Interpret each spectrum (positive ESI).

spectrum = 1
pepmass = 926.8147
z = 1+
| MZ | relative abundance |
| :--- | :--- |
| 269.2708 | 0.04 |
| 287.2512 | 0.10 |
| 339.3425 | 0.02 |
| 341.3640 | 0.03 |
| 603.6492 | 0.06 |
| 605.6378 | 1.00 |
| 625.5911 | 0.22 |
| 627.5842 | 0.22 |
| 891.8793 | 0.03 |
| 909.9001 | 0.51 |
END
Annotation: Tentative composition C59H108NO6+. Much of the strong signal is not assigned to this ion. It comes off at 28.2 min.

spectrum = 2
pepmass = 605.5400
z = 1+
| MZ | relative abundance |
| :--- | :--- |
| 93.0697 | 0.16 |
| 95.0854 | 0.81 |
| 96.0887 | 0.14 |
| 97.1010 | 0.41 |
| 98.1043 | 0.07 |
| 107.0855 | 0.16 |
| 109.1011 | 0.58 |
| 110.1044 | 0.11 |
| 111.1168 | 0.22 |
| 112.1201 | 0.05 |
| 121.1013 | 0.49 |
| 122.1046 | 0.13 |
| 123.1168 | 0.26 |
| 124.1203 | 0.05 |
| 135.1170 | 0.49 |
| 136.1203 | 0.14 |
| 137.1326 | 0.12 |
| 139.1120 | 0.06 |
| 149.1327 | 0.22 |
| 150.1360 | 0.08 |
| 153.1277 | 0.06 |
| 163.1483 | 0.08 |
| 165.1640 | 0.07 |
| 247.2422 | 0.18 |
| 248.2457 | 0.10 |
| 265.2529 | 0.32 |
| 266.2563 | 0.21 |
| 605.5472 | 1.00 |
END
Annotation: Fragments with one fitting formula: 165.1640 C12H21+, 163.1483 C12H19+, 153.1277 C10H17O+, 149.1327 C11H17+, 139.1120 C9H15O+, 137.1326 C10H17+, 135.1170 C10H15+, 123.1168 C9H15+, 121.1013 C9H13+, 111.1168 C8H15+, 109.1011 C8H13+, 107.0855 C8H11+, 97.1010 C7H13+, 95.0854 C7H11+, 93.0697 C7H9+. Ranked ion formulas (unconfirmed): C41H69N2O+ 0.23. It comes off at 28.3 min.

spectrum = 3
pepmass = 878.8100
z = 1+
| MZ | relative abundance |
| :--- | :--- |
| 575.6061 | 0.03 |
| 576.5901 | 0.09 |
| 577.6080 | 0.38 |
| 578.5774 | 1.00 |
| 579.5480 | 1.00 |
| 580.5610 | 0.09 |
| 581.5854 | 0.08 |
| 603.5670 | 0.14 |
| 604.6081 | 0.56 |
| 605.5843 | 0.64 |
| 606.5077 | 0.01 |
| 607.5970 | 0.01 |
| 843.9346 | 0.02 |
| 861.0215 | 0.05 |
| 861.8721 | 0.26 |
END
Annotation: Tentative composition C55H106NO6+. What was isolated is the M+2 isotope of that ion. It comes off at 28.3 min.

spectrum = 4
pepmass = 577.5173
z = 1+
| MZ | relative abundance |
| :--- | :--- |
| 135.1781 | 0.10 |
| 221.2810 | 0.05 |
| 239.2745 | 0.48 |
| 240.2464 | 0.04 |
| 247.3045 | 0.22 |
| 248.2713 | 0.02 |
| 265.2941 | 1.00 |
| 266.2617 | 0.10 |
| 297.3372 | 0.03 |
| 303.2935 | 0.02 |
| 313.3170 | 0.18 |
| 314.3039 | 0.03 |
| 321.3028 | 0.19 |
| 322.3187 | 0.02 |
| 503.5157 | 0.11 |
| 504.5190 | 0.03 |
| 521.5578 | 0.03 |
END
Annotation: Composition C37H69O4+; not identified further. A better scan would help confirm this. It comes off at 28.2 min.

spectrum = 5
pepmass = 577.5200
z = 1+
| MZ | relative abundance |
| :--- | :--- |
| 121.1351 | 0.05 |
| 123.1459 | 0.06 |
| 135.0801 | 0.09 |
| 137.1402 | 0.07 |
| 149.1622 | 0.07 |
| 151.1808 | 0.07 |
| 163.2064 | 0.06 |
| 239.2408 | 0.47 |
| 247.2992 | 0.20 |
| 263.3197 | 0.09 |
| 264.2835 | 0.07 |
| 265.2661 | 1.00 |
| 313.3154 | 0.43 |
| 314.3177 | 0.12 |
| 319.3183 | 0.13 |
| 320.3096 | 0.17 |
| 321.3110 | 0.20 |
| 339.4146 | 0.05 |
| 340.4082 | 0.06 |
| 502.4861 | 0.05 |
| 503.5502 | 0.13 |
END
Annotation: Composition C37H69O4+; not identified further. A better scan would help confirm this. It comes off at 27.9 min.

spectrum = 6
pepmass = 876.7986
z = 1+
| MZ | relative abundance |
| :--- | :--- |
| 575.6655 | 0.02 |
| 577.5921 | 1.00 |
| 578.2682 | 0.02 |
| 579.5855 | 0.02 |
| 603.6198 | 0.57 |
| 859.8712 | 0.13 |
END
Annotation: Ion C55H106NO6+, likely [M+NH4]+ of C55H102O6; structure open. Likely class: Glycerolipids. A better scan would help confirm this. It comes off at 28.3 min.
Peak formulas, by exact mass: 577.5921 = C39H77O2+

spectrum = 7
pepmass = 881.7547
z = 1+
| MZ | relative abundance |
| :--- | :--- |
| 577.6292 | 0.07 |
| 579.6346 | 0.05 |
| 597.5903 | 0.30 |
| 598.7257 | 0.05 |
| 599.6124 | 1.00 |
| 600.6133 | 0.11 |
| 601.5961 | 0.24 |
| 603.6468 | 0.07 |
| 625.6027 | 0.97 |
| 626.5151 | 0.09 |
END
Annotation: Composition C55H102NaO6+; not identified further. A better scan would help confirm this. It comes off at 28.4 min.

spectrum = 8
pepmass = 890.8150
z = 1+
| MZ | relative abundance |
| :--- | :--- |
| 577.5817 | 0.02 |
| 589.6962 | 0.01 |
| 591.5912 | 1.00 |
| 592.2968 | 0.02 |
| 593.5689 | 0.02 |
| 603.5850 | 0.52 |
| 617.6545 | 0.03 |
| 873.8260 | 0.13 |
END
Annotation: Composition C56H108NO6+; not identified further. A better scan would help confirm this. It comes off at 28.4 min.

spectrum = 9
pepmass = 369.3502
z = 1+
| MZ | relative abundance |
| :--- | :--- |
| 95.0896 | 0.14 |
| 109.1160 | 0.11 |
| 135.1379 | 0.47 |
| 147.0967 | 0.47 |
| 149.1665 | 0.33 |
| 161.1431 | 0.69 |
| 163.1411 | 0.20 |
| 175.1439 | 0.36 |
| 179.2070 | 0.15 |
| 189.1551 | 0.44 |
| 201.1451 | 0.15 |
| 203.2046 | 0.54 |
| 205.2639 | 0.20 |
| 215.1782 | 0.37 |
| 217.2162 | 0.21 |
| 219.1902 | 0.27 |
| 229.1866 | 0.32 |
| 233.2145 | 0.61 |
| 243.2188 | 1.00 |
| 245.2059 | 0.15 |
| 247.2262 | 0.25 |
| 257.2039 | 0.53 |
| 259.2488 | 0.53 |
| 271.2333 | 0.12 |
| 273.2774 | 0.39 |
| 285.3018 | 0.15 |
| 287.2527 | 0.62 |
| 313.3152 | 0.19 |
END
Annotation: Composition C27H45+; not identified further. A better scan would help confirm this. Much of the strong signal is not assigned to this ion. It comes off at 28.3 min.

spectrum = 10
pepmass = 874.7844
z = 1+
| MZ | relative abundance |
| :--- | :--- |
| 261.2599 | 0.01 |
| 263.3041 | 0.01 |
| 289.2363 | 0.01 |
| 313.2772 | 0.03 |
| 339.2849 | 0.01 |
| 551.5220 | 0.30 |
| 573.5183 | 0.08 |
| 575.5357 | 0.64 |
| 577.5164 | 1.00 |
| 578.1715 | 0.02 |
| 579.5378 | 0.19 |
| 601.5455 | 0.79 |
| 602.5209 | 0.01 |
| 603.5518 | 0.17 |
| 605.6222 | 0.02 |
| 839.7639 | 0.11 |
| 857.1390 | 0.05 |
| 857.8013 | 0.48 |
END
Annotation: Tentative composition C55H104NO6+. It comes off at 28.0 min.

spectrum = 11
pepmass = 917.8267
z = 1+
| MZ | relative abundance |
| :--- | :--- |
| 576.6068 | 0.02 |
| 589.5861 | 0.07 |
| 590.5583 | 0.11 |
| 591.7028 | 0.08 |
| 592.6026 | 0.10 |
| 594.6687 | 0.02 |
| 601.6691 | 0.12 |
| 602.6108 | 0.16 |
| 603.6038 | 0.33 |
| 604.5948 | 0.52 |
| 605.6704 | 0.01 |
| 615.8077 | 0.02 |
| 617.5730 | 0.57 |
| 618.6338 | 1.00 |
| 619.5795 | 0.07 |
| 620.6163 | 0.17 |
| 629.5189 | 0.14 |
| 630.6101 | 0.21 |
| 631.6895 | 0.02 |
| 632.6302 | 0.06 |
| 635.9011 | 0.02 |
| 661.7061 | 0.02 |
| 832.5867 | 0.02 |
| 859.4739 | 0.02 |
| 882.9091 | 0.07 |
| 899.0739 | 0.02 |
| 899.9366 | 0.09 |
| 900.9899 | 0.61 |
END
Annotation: Tentative composition C57H109N2O6+. This ion alone may not settle the call. It comes off at 28.4 min.

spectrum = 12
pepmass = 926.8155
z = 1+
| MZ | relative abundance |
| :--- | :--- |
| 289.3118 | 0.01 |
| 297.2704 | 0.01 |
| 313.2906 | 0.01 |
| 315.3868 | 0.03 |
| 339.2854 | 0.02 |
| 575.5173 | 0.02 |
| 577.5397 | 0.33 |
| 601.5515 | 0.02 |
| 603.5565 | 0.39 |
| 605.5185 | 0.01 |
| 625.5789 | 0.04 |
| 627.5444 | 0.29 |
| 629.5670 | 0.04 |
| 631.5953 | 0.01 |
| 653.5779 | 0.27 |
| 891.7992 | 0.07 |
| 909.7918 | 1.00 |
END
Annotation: Composition C59H108NO6+; not identified further. Likely class: Glycerolipids. A better scan would help confirm this. It comes off at 28.0 min.
Peak formulas, by exact mass: 603.5565 = C36H75O6+; 909.7918 = C59H105O6+ loss of NH3

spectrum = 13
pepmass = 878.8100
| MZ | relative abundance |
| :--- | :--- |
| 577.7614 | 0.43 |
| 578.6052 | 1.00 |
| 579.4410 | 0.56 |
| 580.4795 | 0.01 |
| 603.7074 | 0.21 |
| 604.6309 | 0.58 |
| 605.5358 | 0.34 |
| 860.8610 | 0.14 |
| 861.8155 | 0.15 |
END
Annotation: Tentative composition C55H106NO6+. What was isolated is the M+2 isotope of that ion. It comes off at 28.2 min.

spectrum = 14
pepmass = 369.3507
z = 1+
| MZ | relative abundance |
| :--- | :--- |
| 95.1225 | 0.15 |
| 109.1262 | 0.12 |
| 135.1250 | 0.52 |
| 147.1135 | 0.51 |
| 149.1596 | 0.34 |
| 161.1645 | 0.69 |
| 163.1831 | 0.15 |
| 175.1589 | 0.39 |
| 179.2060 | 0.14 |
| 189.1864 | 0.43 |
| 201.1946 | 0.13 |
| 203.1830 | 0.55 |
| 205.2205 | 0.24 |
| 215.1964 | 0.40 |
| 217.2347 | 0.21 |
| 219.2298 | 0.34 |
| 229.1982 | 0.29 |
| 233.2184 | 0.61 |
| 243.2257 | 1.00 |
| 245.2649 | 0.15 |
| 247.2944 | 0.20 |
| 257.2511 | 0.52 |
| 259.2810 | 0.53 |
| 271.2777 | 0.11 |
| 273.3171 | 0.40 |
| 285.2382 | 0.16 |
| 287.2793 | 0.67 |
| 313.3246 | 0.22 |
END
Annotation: Tentative composition C27H45+. A better scan would help confirm this. Much of the strong signal is not assigned to this ion. It comes off at 28.1 min.

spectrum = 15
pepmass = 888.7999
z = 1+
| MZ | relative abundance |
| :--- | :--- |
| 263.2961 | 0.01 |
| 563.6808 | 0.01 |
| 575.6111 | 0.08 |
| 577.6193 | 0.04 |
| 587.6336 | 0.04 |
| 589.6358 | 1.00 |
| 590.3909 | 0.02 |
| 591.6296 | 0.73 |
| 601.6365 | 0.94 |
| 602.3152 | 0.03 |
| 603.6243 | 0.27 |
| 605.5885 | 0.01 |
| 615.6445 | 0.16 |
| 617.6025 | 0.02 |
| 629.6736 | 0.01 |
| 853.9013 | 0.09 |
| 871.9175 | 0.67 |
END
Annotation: Tentative composition C56H106NO6+. It comes off at 28.0 min.

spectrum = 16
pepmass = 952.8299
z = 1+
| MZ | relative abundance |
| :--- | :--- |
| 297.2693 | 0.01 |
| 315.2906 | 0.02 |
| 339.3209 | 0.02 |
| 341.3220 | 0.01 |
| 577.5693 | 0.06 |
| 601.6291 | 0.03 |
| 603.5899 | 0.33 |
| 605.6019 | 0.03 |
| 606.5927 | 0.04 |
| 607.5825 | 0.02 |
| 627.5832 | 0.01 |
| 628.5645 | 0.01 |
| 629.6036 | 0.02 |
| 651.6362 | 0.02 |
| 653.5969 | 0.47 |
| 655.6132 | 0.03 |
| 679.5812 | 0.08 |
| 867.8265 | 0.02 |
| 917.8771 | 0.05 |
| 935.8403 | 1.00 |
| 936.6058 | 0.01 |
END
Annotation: Tentative composition C61H110NO6+. A better scan would help confirm this. Much of the strong signal is not assigned to this ion. It comes off at 28.0 min.

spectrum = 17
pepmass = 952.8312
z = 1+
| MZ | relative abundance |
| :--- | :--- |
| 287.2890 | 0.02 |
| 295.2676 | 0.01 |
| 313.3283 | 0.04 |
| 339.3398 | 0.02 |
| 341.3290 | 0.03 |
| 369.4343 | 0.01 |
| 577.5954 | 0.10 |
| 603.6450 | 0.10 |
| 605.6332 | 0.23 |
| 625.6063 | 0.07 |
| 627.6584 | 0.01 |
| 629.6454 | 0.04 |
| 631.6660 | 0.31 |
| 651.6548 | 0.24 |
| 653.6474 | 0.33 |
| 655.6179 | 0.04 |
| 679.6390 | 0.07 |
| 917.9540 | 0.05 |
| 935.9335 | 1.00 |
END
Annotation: Tentative composition C61H110NO6+. It comes off at 28.1 min.

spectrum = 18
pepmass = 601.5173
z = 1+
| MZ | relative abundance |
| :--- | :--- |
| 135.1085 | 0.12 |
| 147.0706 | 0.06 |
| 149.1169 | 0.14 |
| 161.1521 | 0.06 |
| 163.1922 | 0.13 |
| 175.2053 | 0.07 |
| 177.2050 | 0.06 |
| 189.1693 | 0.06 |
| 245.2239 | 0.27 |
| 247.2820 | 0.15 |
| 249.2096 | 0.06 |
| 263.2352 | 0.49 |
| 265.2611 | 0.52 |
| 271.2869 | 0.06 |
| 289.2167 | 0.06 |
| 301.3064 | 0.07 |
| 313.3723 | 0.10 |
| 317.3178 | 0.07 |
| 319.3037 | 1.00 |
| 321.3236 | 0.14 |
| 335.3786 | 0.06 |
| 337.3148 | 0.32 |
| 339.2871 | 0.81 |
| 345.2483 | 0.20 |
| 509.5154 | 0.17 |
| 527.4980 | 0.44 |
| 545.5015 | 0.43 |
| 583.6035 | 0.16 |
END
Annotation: Tentative composition C39H69O4+. It comes off at 27.9 min.

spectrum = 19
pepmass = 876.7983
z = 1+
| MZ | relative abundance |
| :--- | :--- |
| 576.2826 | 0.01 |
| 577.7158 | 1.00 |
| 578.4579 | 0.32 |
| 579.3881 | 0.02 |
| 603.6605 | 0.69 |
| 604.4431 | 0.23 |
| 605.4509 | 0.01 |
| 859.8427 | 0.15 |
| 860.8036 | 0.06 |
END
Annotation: Composition C55H106NO6+; not identified further. A better scan would help confirm this. It comes off at 28.1 min.

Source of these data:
Species: Homo sapiens
Instrument: LTQ Velos ETD
Clinical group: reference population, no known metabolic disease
Method: LC-MS/MS lipidomics positive mode
Material: blood plasma
Dataset: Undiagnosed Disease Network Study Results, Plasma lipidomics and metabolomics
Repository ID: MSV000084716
